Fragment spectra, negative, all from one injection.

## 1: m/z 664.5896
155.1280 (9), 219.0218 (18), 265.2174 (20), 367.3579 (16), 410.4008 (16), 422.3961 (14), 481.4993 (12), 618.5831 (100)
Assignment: Ion formula probably C41H78NO5-. (p = 0.86). RT 22.6 min. Collision energy 21.5.
Fragment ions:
- m/z 265.2174 C17H29O2-
- m/z 367.3579 C24H47O2-
- m/z 410.4008 C26H52NO2-
- m/z 481.4993 C32H65O2-
- m/z 618.5831 C40H76NO3-

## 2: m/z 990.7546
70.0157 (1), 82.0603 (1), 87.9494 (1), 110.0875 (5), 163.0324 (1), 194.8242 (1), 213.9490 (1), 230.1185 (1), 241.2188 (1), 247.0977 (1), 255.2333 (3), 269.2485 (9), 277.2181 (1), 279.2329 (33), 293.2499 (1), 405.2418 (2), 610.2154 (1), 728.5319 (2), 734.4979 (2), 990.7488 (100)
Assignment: C58H105NO9P-; most likely C58H106NO9P as [M-H]-. No structure assigned. Class: Glycerophospholipids. (p = 0.82). RT 23.2 min. Collision energy 21.5.
Structure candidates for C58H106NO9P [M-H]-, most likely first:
- CCCCCC=CCC=CCCCCCCCC(=O)NCCOP(=O)(O)OCC(COC(=O)CCCCCCCCCCCCCCCC)OC(=O)CCCCCCCC=CCC=CCCCCC, p=30%
- CCCCCC=CCC=CCCCCCCCC(=O)NCCOP(=O)(O)OCC(COC(=O)CCCCCCCC=CCC=CCCCCC)OC(=O)CCCCCCCCCCCCCCCC, p=20%
- not listed, p=50%
Fragment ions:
- m/z 255.2333 C16H31O2-
- m/z 269.2485 C17H33O2-
- m/z 279.2329 C18H31O2-
- m/z 405.2418 C20H38O6P-
- m/z 990.7488 C58H105NO9P- (precursor)

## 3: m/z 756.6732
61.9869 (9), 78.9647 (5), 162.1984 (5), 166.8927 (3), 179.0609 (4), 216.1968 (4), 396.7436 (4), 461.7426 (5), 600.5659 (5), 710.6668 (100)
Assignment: Ion formula C45H90NO7-; adduct and structure open. Class: Sphingolipids. A better scan would help confirm this. (p = 0.95). RT 24.7 min. Collision energy 21.5.
Fragment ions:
- m/z 710.6668 C44H88NO5-

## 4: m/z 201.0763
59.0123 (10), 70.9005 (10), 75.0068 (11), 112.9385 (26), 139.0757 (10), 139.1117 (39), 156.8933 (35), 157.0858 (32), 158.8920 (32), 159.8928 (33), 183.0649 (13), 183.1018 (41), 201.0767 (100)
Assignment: Precursor loses H2O to 183.0649, CO2 to 157.0858. The spectrum may be mixed. RT 24.3 min. Collision energy 21.5.

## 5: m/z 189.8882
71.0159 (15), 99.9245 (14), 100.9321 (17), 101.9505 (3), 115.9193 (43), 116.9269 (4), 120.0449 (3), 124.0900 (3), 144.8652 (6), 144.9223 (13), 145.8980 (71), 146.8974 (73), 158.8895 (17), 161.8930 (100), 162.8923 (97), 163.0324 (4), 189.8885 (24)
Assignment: Likely inorganic or metal-containing ion. (p = 0.80) The spectrum may be mixed. RT 24.4 min. Collision energy 21.5.

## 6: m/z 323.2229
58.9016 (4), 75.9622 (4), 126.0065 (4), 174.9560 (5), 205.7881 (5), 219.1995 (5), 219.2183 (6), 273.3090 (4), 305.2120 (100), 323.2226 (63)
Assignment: Precursor loses H2O to 305.2120. Tentative formulas, best first: C19H31O4-, score 0.92. If right, neutral C19H32O4, [M-H]-. RT 24.2 min. Collision energy 21.5.

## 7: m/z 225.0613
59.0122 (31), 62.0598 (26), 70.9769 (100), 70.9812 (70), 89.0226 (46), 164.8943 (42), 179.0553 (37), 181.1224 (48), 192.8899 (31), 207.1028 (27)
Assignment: Ion formula probably C7H13O8-. A better scan would help confirm this. Some main peaks are unassigned, so the spectrum may be mixed. RT 24.2 min. Collision energy 21.5.

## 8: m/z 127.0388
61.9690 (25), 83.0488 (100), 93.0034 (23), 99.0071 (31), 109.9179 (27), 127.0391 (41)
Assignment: Precursor loses C2H4 to 99.0071, CO2 to 83.0488. RT 23.6 min. Collision energy 21.5.

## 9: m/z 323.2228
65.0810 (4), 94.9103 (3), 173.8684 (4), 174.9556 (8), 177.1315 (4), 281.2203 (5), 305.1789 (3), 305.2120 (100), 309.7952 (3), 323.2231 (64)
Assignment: Ion formula probably C19H31O4-. This spectrum alone may not be enough to confirm it. (p = 0.84). RT 23.2 min. Collision energy 21.5.
Structure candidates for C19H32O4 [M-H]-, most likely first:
- CC12CCC3C(CCC4CCCCC43C)C1C(O)(O)C(O)(O)C2, p=6%
- not listed, p=94%
Fragment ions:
- m/z 305.2120 C19H29O3-
- m/z 323.2231 C19H31O4- (precursor)

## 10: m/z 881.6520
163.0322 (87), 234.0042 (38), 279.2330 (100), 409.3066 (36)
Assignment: [M+HCOO]- of C53H88O7; a weak lead is CCCCCC=CCC=CCCCCCCCC(=O)OCC1OC(OC2CCC3(C)C(=CCC4C3CCC3(C)C(C(C)C=CC(CC)C(C)C)CCC43)C2)C(O)C(O)C1O or something close to it. RT 22.9 min. Collision energy 21.5.

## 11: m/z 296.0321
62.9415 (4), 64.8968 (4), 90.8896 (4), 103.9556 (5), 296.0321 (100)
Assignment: Likely inorganic or metal-containing ion. (p = 0.65). RT 24.3 min. Collision energy 21.5.

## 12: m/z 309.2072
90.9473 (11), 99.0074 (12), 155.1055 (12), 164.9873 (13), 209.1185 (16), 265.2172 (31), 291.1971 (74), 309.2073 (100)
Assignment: Ion formula probably C18H29O4-. (p = 0.87). RT 22.2 min. Collision energy 21.5.
Fragment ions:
- m/z 209.1185 C12H17O3-
- m/z 265.2172 C17H29O2-
- m/z 291.1971 C18H27O3-
- m/z 309.2073 C18H29O4- (precursor)

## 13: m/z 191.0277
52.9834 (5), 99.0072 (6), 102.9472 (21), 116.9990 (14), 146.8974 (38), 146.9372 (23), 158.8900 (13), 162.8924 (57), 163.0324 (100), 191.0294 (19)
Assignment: Likely inorganic or metal-containing ion. (p = 0.80) The spectrum may be mixed. RT 24.3 min. Collision energy 21.5.

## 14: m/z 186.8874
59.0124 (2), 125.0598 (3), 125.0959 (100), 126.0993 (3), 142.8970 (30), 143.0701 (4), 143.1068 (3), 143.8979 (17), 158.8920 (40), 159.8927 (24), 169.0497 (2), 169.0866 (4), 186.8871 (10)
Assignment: Likely inorganic or metal-containing ion. (p = 0.80) The spectrum may be mixed. RT 24.0 min. Collision energy 21.5.

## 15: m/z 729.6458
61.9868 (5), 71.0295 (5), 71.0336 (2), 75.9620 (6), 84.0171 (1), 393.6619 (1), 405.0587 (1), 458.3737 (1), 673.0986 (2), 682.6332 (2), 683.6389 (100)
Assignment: Ion formula probably C43H86NO7-. What was isolated is the M+1 isotope of that ion. RT 22.8 min. Collision energy 21.5.

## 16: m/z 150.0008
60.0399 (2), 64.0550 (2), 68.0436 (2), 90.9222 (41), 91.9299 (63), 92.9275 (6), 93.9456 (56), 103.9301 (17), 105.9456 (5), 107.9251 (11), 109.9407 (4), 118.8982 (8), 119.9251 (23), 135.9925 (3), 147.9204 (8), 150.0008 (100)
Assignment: Likely inorganic or metal-containing ion. (p = 0.80) The spectrum may be mixed. RT 23.1 min. Collision energy 21.5.

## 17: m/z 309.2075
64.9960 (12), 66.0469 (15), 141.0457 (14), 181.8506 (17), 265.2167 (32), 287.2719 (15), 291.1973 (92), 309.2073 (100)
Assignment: Ion formula probably C18H29O4-. (p = 0.85). RT 24.3 min. Collision energy 21.5.
Fragment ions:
- m/z 265.2167 C17H29O2-
- m/z 291.1973 C18H27O3-
- m/z 309.2073 C18H29O4- (precursor)

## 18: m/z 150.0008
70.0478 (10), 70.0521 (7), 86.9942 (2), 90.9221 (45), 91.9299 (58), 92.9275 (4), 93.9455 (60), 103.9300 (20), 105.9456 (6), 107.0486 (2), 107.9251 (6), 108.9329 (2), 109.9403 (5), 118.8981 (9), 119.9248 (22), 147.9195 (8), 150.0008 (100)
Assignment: Likely inorganic or metal-containing ion. (p = 0.80) The spectrum may be mixed. RT 21.9 min. Collision energy 21.5.

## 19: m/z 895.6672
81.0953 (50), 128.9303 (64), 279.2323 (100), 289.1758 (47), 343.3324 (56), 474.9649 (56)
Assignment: [M+CH3COO]- of C53H88O7; a weak lead is CCC=CCC=CCC=CCCCCCCCC(=O)OCC1OC(OC2CCC3(C)C(=CCC4C3CCC3(C)C(C(C)CCC(CC)C(C)C)CCC43)C2)C(O)C(O)C1O or something close to it. Some main peaks are unassigned, so the spectrum may be mixed. RT 23.3 min. Collision energy 21.5.

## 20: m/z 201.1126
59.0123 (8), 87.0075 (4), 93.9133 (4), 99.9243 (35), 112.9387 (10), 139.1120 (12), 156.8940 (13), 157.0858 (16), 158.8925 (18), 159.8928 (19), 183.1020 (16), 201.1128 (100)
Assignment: Ion formula probably C10H17O4-. A better scan would help confirm this. The spectrum may be mixed. RT 24.5 min. Collision energy 21.5.

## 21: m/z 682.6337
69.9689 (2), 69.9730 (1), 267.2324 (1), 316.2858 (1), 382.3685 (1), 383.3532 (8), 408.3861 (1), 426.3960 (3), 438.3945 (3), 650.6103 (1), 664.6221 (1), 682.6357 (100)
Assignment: A weak lead: Cer 42:0;O4, C42H85NO5, [M-H]-. (p = 0.52). RT 22.9 min. Collision energy 21.5.
Fragment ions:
- m/z 267.2324 C17H31O2-
- m/z 316.2858 C18H38NO3-
- m/z 382.3685 C24H48NO2-
- m/z 383.3532 C24H47O3-
- m/z 426.3960 C26H52NO3-
- m/z 438.3945 C27H52NO3-
- m/z 650.6103 C41H80NO4-
- m/z 682.6357 C42H84NO5- (precursor)

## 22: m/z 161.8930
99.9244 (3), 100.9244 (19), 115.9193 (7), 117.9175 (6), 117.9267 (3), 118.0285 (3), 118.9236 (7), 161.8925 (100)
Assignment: Likely inorganic or metal-containing ion. (p = 0.80) The spectrum may be mixed. RT 24.5 min. Collision energy 21.5.

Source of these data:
Source: Solanum lycopersicum
Instrument: Thermo Q Exactive Plus Orbitrap
Treatment: control (no waterlogging)
Strain: Moneymaker
Method: C30 reversed phase, negative mode
Extract: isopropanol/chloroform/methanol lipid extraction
Material: roots
Sample: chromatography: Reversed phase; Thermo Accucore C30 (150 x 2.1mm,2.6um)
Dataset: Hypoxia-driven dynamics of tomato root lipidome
